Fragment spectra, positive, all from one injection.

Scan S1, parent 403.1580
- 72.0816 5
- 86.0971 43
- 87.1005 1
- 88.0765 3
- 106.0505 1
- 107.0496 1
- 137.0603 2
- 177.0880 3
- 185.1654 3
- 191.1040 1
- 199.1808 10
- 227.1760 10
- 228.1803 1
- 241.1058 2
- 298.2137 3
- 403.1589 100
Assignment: Low-mass fragments fit 88.0765 C4H10NO+, 86.0971 C5H12N+. Possible markers: 86.0971 (leucine or isoleucine immonium). tR 2.5 min.

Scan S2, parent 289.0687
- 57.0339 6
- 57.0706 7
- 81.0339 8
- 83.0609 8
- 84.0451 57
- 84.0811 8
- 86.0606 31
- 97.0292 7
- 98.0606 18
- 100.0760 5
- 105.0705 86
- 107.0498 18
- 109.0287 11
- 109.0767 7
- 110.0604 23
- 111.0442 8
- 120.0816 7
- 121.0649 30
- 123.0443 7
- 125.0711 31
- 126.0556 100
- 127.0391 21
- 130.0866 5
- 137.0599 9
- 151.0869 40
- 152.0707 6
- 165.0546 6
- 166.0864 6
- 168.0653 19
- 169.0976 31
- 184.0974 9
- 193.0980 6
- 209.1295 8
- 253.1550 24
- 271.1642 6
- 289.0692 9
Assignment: Low-mass fragments fit 169.0976 C8H13N2O2+, 151.0869 C8H11N2O+, 130.0866 C6H12NO2+, 127.0391 C6H7O3+, 126.0556 C6H8NO2+, 125.0711 C6H9N2O+, 123.0443 C7H7O2+, 121.0649 C8H9O+, 111.0442 C6H7O2+, 110.0604 C6H8NO+, 109.0767 C6H9N2+, 109.0287 C6H5O2+, 107.0498 C7H7O+, 105.0705 C8H9+, 100.0760 C5H10NO+, 98.0606 C5H8NO+, 97.0292 C5H5O2+, 86.0606 C4H8NO+, 84.0811 C5H10N+, 84.0451 C4H6NO+, 83.0609 C4H7N2+, 81.0339 C5H5O+, 57.0339 C3H5O+. Possible markers: 84.0451 (glutamate or glutamine fragment). tR 2.5 min.

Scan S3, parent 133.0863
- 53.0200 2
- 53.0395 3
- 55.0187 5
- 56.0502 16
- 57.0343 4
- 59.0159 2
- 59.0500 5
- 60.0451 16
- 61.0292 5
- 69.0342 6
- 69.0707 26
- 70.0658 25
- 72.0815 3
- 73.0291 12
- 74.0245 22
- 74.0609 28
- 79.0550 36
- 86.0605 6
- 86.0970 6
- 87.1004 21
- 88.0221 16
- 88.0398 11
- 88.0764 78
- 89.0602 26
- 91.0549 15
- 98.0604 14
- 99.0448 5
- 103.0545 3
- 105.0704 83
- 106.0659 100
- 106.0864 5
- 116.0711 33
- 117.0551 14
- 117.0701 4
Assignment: Precursor loses 3 H2O to 79.0550, CH2O2 + H2O to 69.0707. Low-mass fragments fit 117.0551 C5H9O3+, 89.0602 C4H9O2+, 88.0764 C4H10NO+, 88.0398 C3H6NO2+, 86.0605 C4H8NO+, 73.0291 C3H5O2+, 70.0658 C4H8N+. Possible markers: 89.0602 (polyethylene glycol unit), 70.0658 (proline immonium). tR 2.5 min.

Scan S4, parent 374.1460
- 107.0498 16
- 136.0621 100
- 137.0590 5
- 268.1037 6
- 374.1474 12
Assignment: Ion C17H20N5O5+, likely [M+H]+ of C17H19N5O5; structure open. Estimated probability 0.81. tR 2.5 min.
Ranked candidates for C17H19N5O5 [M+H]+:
  N6-(4-Hydroxybenzyl)-adenosine, OCC1OC(n2cnc3c(NCc4ccc(O)cc4)ncnc32)C(O)C1O 0.30
  other 0.70
Peak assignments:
  374.1474 precursor
  136.0621 C5H6N5+
  107.0498 C7H7O+

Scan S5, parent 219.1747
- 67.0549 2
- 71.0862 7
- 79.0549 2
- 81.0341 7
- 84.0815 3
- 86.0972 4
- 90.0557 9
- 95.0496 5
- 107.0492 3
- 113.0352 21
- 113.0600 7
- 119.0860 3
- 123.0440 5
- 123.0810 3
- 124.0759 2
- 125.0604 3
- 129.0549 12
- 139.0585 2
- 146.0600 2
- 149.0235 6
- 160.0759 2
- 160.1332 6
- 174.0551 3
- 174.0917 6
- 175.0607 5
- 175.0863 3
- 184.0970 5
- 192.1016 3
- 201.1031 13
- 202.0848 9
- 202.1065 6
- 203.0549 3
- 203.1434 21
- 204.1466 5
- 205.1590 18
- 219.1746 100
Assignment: Low-mass fragments fit 123.0810 C8H11O+, 119.0860 C9H11+, 107.0492 C7H7O+, 95.0496 C6H7O+, 81.0341 C5H5O+, 79.0549 C6H7+, 71.0862 C5H11+, 67.0549 C5H7+. tR 2.5 min.

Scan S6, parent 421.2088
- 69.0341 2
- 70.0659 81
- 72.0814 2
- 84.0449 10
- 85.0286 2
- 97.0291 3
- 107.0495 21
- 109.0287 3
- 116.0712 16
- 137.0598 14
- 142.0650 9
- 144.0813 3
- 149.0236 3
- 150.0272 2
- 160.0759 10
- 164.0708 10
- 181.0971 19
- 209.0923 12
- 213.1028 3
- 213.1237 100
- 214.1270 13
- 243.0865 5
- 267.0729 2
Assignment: Ion C20H29N4O6+, likely [M+H]+ of C20H28N4O6; structure open. Likely class: Polypeptides. Estimated probability 0.85. tR 2.5 min.
Ranked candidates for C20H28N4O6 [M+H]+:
  O=C1CCC(C(=O)N2CCCC2C(=O)N2CCCC2C(=O)N2CCCC2C(=O)O)N1 (in silico) 0.10
  other 0.90
Peak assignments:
  243.0865 C11H15O6+
  213.1237 C10H17N2O3+
  209.0923 C10H13N2O3+
  181.0971 C9H13N2O2+
  164.0708 C9H10NO2+
  160.0759 C10H10NO+
  142.0650 C10H8N+
  137.0598 C8H9O2+
  116.0712 C5H10NO2+
  107.0495 C7H7O+
  84.0449 C4H6NO+
  70.0659 C4H8N+

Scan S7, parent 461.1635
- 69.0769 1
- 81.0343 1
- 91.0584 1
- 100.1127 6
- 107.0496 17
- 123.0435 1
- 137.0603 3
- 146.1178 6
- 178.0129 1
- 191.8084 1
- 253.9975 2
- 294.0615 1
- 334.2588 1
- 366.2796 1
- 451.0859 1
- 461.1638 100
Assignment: Low-mass fragments fit 146.1178 C7H16NO2+, 137.0603 C8H9O2+, 107.0496 C7H7O+, 100.1127 C6H14N+. tR 2.5 min.

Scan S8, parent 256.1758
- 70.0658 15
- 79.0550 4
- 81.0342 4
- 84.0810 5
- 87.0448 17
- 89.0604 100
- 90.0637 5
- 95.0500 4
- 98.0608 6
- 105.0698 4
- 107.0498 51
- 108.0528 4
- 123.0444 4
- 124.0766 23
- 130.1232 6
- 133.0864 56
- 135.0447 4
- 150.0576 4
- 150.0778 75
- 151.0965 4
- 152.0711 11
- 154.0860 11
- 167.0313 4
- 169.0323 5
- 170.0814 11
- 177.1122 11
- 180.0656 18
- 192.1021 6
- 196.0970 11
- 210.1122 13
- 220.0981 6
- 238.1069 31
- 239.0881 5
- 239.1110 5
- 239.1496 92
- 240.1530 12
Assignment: Best ion formula, uncertain: C10H26NO6+. Estimated probability 0.60. tR 2.5 min.
Peak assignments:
  239.1496 C10H23O6+
  177.1122 C8H17O4+
  154.0860 C8H12NO2+
  151.0965 C6H15O4+
  133.0864 C6H13O3+
  130.1232 C7H16NO+
  124.0766 C7H10NO+
  123.0444 C7H7O2+
  107.0498 C7H7O+
  105.0698 C8H9+
  98.0608 C5H8NO+
  95.0500 C6H7O+
  89.0604 C4H9O2+
  87.0448 C4H7O2+
  84.0810 C5H10N+
  81.0342 C5H5O+
  70.0658 C4H8N+

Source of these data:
Sample origin: Cyrtopodium glutiniferum
Acquired on: Q Exactive Plus
Preparation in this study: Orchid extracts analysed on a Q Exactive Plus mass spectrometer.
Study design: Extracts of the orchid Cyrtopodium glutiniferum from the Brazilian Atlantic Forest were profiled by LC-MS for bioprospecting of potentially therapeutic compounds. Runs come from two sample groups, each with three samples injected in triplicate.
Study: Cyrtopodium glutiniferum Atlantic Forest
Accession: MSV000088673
